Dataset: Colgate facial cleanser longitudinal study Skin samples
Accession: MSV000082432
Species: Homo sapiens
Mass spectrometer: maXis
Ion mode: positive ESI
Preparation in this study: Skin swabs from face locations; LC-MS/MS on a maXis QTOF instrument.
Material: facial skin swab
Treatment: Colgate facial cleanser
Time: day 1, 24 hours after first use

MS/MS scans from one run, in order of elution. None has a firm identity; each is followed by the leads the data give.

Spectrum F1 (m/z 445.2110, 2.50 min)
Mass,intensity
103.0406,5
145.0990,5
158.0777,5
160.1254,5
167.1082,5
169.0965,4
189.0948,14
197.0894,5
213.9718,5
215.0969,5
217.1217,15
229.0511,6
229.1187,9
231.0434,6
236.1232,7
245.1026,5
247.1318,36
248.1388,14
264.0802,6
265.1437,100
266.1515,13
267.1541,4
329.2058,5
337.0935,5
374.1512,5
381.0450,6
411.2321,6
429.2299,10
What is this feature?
Unassigned.

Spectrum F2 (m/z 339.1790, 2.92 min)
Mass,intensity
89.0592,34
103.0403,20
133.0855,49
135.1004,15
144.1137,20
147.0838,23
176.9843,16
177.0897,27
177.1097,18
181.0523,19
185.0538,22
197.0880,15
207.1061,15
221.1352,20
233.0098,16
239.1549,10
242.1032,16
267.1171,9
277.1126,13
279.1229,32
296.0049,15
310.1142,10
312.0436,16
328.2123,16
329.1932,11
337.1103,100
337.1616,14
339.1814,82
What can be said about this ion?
Small ions: 135.1004 C6H15O3+, 89.0592 C4H9O2+. Often a marker: 89.0592 (polyethylene glycol unit); isomers are possible.

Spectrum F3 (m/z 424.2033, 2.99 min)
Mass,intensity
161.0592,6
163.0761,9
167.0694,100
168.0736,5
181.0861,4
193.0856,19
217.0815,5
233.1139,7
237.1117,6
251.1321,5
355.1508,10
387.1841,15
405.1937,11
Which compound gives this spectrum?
Ion formula probably C22H31O8+. What was isolated is the M+1 isotope of that ion.
